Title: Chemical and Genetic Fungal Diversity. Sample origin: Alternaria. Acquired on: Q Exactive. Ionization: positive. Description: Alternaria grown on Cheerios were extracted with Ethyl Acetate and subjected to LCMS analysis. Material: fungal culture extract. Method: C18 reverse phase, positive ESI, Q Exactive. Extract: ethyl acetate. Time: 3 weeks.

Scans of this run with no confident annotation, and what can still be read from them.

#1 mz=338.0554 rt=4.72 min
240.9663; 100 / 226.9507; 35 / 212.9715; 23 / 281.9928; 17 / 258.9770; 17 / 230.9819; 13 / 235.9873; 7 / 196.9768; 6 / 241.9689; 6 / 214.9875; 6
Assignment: Likely inorganic or metal-containing ion. Confidence 0.80.

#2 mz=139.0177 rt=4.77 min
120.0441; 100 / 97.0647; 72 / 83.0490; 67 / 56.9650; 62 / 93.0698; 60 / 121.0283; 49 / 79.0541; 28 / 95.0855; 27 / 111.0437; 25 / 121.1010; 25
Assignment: Reads as calcium adduct ion (CaC4H7N2O+). This scan alone may not settle the call. Confidence 0.77.

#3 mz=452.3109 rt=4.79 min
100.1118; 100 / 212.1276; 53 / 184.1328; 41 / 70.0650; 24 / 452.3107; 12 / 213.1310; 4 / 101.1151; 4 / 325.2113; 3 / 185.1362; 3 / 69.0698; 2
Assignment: Ion C24H42N3O5+, likely [M+H]+ of C24H41N3O5; structure open. Likely class: Peptidomimetics. Confidence 0.81.

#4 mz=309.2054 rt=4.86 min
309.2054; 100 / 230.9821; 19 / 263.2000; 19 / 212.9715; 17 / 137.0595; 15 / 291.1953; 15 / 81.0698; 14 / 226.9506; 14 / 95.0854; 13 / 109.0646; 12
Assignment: Precursor loses H2O to 291.1953, CH2O2 to 263.2000. Tentative composition C18H29O4+. Confidence 0.60.

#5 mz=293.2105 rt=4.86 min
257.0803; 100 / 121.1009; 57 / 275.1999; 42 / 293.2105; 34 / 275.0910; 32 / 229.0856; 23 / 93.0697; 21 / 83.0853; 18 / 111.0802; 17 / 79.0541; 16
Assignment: Precursor loses H2O to 275.1999. Ion formula C18H29O3+; adduct and structure open. Confidence 0.98.

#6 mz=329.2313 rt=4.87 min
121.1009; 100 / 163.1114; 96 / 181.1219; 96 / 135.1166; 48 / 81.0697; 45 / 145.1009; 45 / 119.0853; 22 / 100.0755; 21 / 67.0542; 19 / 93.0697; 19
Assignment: Ion C18H33O5+, likely [M+H]+ of C18H32O5; structure open. This scan alone may not settle the call. Confidence 0.78.

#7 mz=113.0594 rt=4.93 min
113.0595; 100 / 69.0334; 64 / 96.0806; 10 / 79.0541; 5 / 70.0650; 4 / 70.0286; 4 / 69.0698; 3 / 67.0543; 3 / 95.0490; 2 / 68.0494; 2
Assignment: Tentatively (Hydroxyethyl)methacrylate, C=C(C)C(=O)OCCO (C6H10O3, [M+H-H2O]+). Confidence 0.67.
Chance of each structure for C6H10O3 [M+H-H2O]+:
  (Hydroxyethyl)methacrylate, C=C(C)C(=O)OCCO: 67%
  none of these: 33%

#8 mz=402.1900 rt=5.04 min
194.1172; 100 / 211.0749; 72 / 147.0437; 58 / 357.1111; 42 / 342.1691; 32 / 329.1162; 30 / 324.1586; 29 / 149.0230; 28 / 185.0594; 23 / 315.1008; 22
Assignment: Precursor loses C2H4O2 to 342.1691. Fragments: 342.1691 C20H24NO4+, 211.0749 C14H11O2+, 194.1172 C11H16NO2+, 147.0437 C9H7O2+. Ion C22H28NO6+, likely [M+H]+ of C22H27NO6; structure open. Confidence 0.86.

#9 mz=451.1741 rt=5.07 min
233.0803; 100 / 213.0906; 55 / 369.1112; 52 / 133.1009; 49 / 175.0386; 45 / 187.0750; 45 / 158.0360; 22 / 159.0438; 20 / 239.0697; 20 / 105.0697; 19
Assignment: Tentative composition C26H27O7+. Confidence 0.61.

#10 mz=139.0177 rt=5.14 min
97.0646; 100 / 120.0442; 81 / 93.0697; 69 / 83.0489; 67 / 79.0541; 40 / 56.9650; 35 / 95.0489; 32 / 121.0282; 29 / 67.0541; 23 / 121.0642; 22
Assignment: Reads as calcium adduct ion (CaC4H7N2O+). This scan alone may not settle the call. Confidence 0.77.

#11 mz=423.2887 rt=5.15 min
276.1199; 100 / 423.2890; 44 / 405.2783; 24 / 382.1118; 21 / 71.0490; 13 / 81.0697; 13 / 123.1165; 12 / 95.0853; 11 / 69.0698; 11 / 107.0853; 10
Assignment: Precursor loses H2O to 405.2783. Fragments: 405.2783 C28H37O2+, 71.0490 C4H7O+. Tentative composition C28H39O3+.

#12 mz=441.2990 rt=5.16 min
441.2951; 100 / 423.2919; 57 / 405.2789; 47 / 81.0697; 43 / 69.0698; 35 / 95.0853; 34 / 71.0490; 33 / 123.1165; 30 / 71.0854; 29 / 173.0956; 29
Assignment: Precursor loses 2 H2O to 405.2789. Fragments with one fitting formula: 123.1165 C9H15+, 95.0853 C7H11+, 81.0697 C6H9+, 71.0854 C5H11+, 71.0490 C4H7O+, 69.0698 C5H9+.

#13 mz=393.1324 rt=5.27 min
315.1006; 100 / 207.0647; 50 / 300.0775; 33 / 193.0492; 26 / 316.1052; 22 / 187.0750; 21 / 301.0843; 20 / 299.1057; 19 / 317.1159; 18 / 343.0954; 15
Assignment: Ion C23H21O6+, likely [M+H]+ of C23H20O6; structure open. Confidence 0.82.

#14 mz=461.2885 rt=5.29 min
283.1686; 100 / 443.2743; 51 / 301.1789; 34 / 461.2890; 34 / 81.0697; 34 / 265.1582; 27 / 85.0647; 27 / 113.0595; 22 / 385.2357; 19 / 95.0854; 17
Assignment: Ion C27H41O6+, likely [M+H]+ of C27H40O6; structure open. Likely class: Steroids and steroid derivatives. Confidence 0.73.

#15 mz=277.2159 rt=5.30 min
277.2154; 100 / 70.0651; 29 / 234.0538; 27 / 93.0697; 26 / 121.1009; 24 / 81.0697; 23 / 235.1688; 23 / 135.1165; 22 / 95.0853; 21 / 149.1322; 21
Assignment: Precursor loses C3H6 to 235.1688. Fragments with one fitting formula: 149.1322 C11H17+, 135.1165 C10H15+, 121.1009 C9H13+, 95.0853 C7H11+, 93.0697 C7H9+, 81.0697 C6H9+, 70.0651 C4H8N+. Possible markers: 70.0651 (proline immonium).

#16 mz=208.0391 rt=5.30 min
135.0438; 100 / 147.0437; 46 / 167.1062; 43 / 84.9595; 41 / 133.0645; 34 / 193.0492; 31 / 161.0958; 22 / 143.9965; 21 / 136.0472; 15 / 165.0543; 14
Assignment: Reads as calcium adduct ion (CaC7H10N3O2+). This scan alone may not settle the call. Confidence 0.79.

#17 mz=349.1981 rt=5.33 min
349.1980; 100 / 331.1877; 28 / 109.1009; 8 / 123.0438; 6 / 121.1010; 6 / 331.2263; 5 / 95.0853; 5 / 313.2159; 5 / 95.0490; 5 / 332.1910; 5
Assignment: Precursor loses H2O to 331.1877. Fragments: 331.1877 C18H28NaO4+, 123.0438 C7H7O2+, 109.1009 C8H13+. Tentative composition C18H30NaO5+. Confidence 0.59.

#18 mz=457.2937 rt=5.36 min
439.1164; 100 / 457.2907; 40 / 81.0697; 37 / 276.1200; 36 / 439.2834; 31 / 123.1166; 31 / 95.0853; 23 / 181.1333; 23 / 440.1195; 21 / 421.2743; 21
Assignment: Precursor loses H2O to 439.2834. Tentative composition C28H41O5+. Confidence 0.61.

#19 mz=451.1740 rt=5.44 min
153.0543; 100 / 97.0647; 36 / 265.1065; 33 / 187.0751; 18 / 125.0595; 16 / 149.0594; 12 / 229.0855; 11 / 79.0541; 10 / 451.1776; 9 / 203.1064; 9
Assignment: Tentative composition C26H27O7+. This ion alone may not settle the call. Confidence 0.61.

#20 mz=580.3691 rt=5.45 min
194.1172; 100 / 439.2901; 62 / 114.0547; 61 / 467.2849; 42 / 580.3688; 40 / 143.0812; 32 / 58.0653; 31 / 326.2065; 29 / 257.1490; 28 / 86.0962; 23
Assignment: Fragment formulas: 439.2901 C22H39N4O5+, 194.1172 C11H16NO2+, 114.0547 C5H8NO2+. Tentatively CCC(C)C1NC(=O)C2CCCN2C(=O)C(C(C)C)OC(=O)CCNC(=O)C(C)N(C)C(=O)C(C(C)C)N(C)C1=O or a related isomer (C29H49N5O7, [M+H]+). Likely class: Peptidomimetics. Confidence 0.51.

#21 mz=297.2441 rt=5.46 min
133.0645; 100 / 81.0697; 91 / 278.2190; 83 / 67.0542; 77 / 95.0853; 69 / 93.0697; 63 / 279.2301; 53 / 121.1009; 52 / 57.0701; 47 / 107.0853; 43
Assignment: Fragments with one fitting formula: 121.1009 C9H13+, 107.0853 C8H11+, 95.0853 C7H11+, 93.0697 C7H9+, 81.0697 C6H9+, 67.0542 C5H7+, 57.0701 C4H9+.

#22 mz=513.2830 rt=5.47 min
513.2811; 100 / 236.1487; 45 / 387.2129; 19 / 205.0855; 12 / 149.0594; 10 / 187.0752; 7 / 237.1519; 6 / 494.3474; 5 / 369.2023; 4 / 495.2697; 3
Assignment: Tentative composition C28H42NaO7+. This scan alone may not settle the call.

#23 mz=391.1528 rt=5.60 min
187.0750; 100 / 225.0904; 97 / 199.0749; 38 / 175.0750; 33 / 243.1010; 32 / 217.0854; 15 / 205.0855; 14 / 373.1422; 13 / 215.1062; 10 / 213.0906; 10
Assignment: Precursor loses H2O to 373.1422. Ion C24H23O5+, likely [M+H]+ of C24H22O5; structure open. Confidence 0.81.

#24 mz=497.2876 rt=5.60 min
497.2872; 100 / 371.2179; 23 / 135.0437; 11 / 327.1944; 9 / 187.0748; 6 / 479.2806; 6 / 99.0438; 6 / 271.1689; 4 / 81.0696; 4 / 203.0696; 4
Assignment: Fragments with one fitting formula: 99.0438 C5H7O2+, 81.0696 C6H9+.

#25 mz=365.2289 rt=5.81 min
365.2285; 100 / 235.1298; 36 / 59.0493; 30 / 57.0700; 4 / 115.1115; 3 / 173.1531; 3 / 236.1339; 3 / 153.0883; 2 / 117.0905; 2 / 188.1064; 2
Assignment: Fragments with one fitting formula: 173.1531 C10H21O2+, 117.0905 C6H13O2+, 115.1115 C7H15O+, 59.0493 C3H7O+, 57.0700 C4H9+.

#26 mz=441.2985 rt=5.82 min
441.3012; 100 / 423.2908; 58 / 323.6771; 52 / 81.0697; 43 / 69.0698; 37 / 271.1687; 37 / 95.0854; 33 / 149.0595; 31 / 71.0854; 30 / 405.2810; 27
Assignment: Fragments with one fitting formula: 95.0854 C7H11+, 81.0697 C6H9+, 71.0854 C5H11+, 69.0698 C5H9+.

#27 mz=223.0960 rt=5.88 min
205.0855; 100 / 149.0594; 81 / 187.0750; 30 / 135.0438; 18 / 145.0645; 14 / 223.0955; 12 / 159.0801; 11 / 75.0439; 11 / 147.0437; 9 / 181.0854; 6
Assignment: Precursor loses H2O to 205.0855, 2 H2O to 187.0750, CH2O2 + H2O to 159.0801. Ion C12H15O4+, likely [M+H]+ of C12H14O4; structure open. This scan alone may not settle the call. Confidence 0.92.

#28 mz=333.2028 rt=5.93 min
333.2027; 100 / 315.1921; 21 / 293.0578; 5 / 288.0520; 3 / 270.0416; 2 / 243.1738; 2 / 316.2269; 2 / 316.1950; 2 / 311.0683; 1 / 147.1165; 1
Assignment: Precursor loses H2O to 315.1921. Fragment formulas: 315.1921 C18H28NaO3+, 243.1738 C17H23O+, 147.1165 C11H15+. Ion C18H30NaO4+, likely [M+Na]+ of C18H30O4; structure open. Confidence 0.87.

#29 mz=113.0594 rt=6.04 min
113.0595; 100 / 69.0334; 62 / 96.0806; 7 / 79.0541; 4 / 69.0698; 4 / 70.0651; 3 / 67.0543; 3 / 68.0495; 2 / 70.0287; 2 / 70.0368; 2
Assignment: Tentatively (Hydroxyethyl)methacrylate, C=C(C)C(=O)OCCO (C6H10O3, [M+H-H2O]+). Confidence 0.67.
Chance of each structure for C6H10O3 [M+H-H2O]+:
  (Hydroxyethyl)methacrylate, C=C(C)C(=O)OCCO: 67%
  none of these: 33%

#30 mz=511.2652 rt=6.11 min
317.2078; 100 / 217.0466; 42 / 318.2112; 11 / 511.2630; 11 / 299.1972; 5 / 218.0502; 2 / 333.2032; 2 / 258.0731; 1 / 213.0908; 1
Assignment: Ion C28H40NaO7+, likely [M+Na]+ of C28H40O7; structure open. This ion alone may not settle the call. Confidence 0.75.

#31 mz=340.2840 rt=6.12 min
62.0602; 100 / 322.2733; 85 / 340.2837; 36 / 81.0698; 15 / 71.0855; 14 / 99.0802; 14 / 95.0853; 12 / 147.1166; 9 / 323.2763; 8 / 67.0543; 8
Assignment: Precursor loses H2O to 322.2733. Ion C20H38NO3+, likely [M+H]+ of C20H37NO3; structure open. Likely class: Organonitrogen compounds. Confidence 0.93.

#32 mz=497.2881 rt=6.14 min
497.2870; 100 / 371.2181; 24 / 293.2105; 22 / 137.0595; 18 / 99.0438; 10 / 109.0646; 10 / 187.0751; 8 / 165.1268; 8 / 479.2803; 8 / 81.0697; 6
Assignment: Tentative composition C30H41O6+. This spectrum alone may not be enough to confirm it. Confidence 0.65.
Chance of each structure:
  Cucurbitacin I, CC(C)(O)C=CC(=O)C(C)(O)C1C(O)CC2(C)C3CC=C4C(C=C(O)C(=O)C4(C)C)C3(C)C(=O)CC12C as [M+H-H2O]+: 17%
  25-deacetylcucurbitacin A, CC(C)(O)C=CC(=O)C(C)(O)C1C(O)CC2(C)C3CC=C4C(CC(O)C(=O)C4(C)C)C3(CO)C(=O)CC12C as [M+H-2H2O]+: 4%
  none of these: 79%

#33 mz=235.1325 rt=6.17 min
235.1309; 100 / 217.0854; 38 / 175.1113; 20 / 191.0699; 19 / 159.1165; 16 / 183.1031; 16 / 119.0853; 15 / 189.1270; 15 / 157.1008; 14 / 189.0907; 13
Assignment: Precursor loses CH2O2 to 189.1270, C2H6O to 189.0907, C2H4O2 to 175.1113. Fragments with one fitting formula: 159.1165 C12H15+, 157.1008 C12H13+, 119.0853 C9H11+.

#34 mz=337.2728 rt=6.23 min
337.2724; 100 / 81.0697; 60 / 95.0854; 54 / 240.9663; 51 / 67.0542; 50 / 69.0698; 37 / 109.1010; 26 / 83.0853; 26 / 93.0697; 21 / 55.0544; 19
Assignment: Fragments: 95.0854 C7H11+, 81.0697 C6H9+, 69.0698 C5H9+, 67.0542 C5H7+. A weak lead: MG 18:2, C21H38O4, [M+H-H2O]+. Confidence 0.64.
